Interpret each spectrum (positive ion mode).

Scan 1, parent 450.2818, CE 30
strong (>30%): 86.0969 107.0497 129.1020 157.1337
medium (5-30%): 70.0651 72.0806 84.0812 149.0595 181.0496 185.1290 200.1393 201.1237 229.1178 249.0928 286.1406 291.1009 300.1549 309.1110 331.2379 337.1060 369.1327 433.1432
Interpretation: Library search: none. No formula scored well. Fragments with one fitting formula: 157.1337 C8H17N2O+, 129.1020 C6H13N2O+, 107.0497 C7H7O+, 86.0969 C5H12N+, 72.0806 C4H10N+. Often a marker: 86.0969 (leucine or isoleucine immonium); isomers are possible. The spectrum may be mixed. RT 10.1 min.

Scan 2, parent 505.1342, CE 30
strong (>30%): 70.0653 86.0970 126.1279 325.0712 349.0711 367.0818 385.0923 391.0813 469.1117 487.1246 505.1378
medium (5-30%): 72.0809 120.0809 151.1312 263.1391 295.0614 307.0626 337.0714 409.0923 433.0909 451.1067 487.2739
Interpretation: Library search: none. Formula candidates: C25H21N4O8+ 0.09. Precursor loses H2O to 487.1246, C6H12O6 to 325.0712. Fragments with one fitting formula: 126.1279 C8H16N+, 120.0809 C8H10N+, 86.0970 C5H12N+, 72.0809 C4H10N+, 70.0653 C4H8N+. Often a marker: 70.0653 (proline immonium); isomers are possible. RT 10.2 min.

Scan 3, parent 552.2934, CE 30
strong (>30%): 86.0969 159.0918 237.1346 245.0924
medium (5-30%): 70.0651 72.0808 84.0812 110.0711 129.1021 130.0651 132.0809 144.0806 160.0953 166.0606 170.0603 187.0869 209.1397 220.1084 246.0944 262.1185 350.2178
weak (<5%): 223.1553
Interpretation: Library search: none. No formula scored well. Fragments with one fitting formula: 159.0918 C10H11N2+, 110.0711 C5H8N3+, 86.0969 C5H12N+, 84.0812 C5H10N+, 72.0808 C4H10N+. Often a marker: 159.0918 (tryptophan immonium), 110.0711 (histidine immonium), 86.0969 (leucine or isoleucine immonium); isomers are possible. The spectrum may be mixed. RT 10.2 min.

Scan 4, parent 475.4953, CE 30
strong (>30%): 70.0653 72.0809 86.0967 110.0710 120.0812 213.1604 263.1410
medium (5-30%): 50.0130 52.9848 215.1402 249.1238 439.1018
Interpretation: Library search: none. No formula scored well. Fragments with one fitting formula: 120.0812 C8H10N+, 110.0710 C5H8N3+, 86.0967 C5H12N+, 72.0809 C4H10N+, 70.0653 C4H8N+. Often a marker: 120.0812 (phenylalanine immonium), 110.0710 (histidine immonium), 86.0967 (leucine or isoleucine immonium); isomers are possible. The spectrum may be mixed. RT 10.3 min.

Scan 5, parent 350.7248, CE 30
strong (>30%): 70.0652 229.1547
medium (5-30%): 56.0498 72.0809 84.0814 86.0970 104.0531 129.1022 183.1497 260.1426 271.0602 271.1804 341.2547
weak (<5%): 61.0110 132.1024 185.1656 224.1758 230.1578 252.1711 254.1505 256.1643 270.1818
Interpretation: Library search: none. No formula scored well. Fragments with one fitting formula: 129.1022 C6H13N2O+, 86.0970 C5H12N+, 72.0809 C4H10N+, 70.0652 C4H8N+, 56.0498 C3H6N+. Often a marker: 86.0970 (leucine or isoleucine immonium), 70.0652 (proline immonium); isomers are possible. RT 10.3 min.

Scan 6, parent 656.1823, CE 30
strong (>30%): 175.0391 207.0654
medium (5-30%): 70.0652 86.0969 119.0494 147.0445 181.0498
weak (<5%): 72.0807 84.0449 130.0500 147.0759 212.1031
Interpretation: Peaks explained: 207.0654 C11H11O4+, 181.0498 C9H9O4+, 175.0391 C10H7O3+, 147.0445 C9H7O2+. C28H34NO17+; most likely C28H30O17 as [M+NH4]+. No structure assigned. Likely class: Organooxygen compounds. (p = 0.75). RT 10.3 min.

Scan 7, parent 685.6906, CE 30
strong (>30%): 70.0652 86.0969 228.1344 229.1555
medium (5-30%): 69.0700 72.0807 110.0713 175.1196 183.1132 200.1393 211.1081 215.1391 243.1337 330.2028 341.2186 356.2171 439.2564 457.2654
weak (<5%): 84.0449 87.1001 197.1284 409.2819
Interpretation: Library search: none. No formula scored well. Fragments with one fitting formula: 110.0713 C5H8N3+, 86.0969 C5H12N+, 72.0807 C4H10N+, 70.0652 C4H8N+, 69.0700 C5H9+. Often a marker: 110.0713 (histidine immonium), 86.0969 (leucine or isoleucine immonium), 70.0652 (proline immonium); isomers are possible. The spectrum may be mixed. RT 10.4 min.

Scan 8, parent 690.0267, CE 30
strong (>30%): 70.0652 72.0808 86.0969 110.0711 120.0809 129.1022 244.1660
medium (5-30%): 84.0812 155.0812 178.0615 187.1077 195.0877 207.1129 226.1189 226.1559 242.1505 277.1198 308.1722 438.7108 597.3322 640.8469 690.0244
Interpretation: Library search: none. No formula scored well. Fragments with one fitting formula: 120.0809 C8H10N+, 110.0711 C5H8N3+, 86.0969 C5H12N+, 72.0808 C4H10N+, 70.0652 C4H8N+. Often a marker: 120.0809 (phenylalanine immonium), 110.0711 (histidine immonium), 86.0969 (leucine or isoleucine immonium); isomers are possible. The spectrum may be mixed. RT 10.5 min.

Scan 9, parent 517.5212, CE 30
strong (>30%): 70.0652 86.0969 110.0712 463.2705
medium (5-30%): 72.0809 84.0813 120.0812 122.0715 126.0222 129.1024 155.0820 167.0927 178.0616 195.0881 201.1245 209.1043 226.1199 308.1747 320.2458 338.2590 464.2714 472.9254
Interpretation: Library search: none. No formula scored well. Fragments with one fitting formula: 155.0820 C7H11N2O2+, 110.0712 C5H8N3+, 86.0969 C5H12N+, 84.0813 C5H10N+, 70.0652 C4H8N+. Often a marker: 110.0712 (histidine immonium), 86.0969 (leucine or isoleucine immonium), 70.0652 (proline immonium); isomers are possible. The spectrum may be mixed. RT 10.5 min.

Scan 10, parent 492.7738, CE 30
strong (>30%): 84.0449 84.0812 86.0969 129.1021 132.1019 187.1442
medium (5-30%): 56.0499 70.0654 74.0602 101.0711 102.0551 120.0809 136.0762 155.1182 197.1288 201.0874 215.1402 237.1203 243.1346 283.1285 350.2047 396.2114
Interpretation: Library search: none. No formula scored well. Fragments with one fitting formula: 132.1019 C6H14NO2+, 129.1021 C6H13N2O+, 86.0969 C5H12N+, 84.0812 C5H10N+, 84.0449 C4H6NO+. Often a marker: 86.0969 (leucine or isoleucine immonium), 84.0812 (lysine or pipecolate immonium), 84.0449 (glutamate or glutamine fragment); isomers are possible. RT 10.5 min.

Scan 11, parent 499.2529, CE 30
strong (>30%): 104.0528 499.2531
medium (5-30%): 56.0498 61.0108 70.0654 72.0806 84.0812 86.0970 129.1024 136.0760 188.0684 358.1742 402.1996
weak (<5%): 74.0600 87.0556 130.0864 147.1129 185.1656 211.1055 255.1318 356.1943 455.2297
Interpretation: C24H36N4NaO6+; most likely C24H36N4O6 as [M+Na]+. No structure assigned. Likely class: Polypeptides. Another ion of the same compound would help confirm this. (p = 0.93) The spectrum may be mixed. RT 10.5 min.

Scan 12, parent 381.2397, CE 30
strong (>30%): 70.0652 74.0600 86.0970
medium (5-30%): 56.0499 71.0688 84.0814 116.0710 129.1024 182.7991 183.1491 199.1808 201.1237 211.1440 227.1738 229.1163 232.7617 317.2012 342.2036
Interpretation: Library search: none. No formula scored well. Fragments with one fitting formula: 129.1024 C6H13N2O+, 116.0710 C5H10NO2+, 74.0600 C3H8NO+, 70.0652 C4H8N+, 56.0499 C3H6N+. Often a marker: 70.0652 (proline immonium); isomers are possible. The spectrum may be mixed. RT 10.5 min.

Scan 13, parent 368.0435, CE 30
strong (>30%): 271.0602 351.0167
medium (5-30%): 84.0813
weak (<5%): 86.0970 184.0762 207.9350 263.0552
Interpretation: Main product ions: 351.0167 C15H11O8S+, 271.0602 C15H11O5+. C15H14NO8S+; most likely C15H10O8S as [M+NH4]+. No structure assigned. (p = 0.85). RT 10.5 min.

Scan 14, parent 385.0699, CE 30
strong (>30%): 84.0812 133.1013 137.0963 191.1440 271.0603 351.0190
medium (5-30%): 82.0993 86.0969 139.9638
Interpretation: Composition C15H17N2O8S+; not identified further. Another ion of the same compound would help confirm this. RT 10.6 min.

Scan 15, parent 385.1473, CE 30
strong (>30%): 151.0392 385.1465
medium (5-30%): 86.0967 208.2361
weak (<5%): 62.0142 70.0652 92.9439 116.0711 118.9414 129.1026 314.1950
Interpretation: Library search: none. No formula scored well. Fragments with one fitting formula: 129.1026 C6H13N2O+, 116.0711 C5H10NO2+, 86.0967 C5H12N+, 70.0652 C4H8N+. RT 10.7 min.

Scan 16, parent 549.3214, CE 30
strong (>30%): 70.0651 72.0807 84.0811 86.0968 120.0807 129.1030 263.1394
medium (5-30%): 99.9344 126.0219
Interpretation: Ion formula probably C26H49N2O8S+. Another ion of the same compound would help confirm this. (p = 0.89). RT 10.7 min.

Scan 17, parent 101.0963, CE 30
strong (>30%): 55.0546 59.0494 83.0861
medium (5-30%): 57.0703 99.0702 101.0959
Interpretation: C6H13O+; most likely C6H12O as [M+H]+. No structure assigned. (p = 0.89). RT 10.7 min.
Candidates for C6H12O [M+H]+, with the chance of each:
- Ethyl isopropyl ketone, CCC(=O)C(C)C 0.12
- Methyl isobutyl ketone, CC(=O)CC(C)C 0.03
- other 0.85

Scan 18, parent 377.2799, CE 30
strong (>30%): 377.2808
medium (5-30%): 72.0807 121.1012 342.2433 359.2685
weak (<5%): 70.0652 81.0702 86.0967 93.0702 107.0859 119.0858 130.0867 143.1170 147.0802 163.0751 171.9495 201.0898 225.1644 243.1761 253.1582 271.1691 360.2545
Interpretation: Assigned ions: 342.2433 C22H32NO2+, 121.1012 C9H13+, 72.0807 C4H10N+. C22H37N2O3+; most likely C22H36N2O3 as [M+H]+. No structure assigned. (p = 0.87). RT 10.7 min.
Candidates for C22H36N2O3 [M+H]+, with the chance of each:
- CCC=CC=C1C(=O)C=CC1(O)CCCCCCCC(=O)NCCCCN (in silico) 0.10
- other 0.90

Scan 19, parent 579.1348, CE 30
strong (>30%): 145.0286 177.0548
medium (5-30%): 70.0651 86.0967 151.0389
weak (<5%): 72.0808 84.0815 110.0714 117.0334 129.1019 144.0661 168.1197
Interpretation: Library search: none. No formula scored well. Fragments with one fitting formula: 86.0967 C5H12N+, 70.0651 C4H8N+. RT 10.7 min.

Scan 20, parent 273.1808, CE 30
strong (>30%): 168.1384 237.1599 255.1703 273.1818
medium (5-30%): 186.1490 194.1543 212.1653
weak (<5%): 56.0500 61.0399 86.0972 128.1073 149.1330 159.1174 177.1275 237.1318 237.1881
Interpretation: Composition C13H25N2O4+; not identified further. Likely class: Fatty Acyls. A better scan would help confirm this. (p = 0.95). RT 10.8 min.

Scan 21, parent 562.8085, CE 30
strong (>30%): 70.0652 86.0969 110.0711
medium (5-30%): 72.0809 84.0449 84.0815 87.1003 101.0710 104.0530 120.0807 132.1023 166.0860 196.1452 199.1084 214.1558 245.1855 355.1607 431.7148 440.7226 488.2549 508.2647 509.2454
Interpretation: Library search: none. No formula scored well. Fragments with one fitting formula: 120.0807 C8H10N+, 110.0711 C5H8N3+, 86.0969 C5H12N+, 84.0449 C4H6NO+, 70.0652 C4H8N+. Often a marker: 120.0807 (phenylalanine immonium), 110.0711 (histidine immonium), 86.0969 (leucine or isoleucine immonium); isomers are possible. RT 10.9 min.

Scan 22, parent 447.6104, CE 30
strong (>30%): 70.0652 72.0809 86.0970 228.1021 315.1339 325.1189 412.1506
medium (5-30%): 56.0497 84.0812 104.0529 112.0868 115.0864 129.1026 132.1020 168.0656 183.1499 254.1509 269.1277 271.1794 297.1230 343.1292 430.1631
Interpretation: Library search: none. No formula scored well. Fragments with one fitting formula: 129.1026 C6H13N2O+, 86.0970 C5H12N+, 84.0812 C5H10N+, 72.0809 C4H10N+, 70.0652 C4H8N+. Often a marker: 86.0970 (leucine or isoleucine immonium), 84.0812 (lysine or pipecolate immonium), 70.0652 (proline immonium); isomers are possible. The spectrum may be mixed. RT 10.9 min.

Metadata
MS platform: Thermo Q Exactive Orbitrap
Sample: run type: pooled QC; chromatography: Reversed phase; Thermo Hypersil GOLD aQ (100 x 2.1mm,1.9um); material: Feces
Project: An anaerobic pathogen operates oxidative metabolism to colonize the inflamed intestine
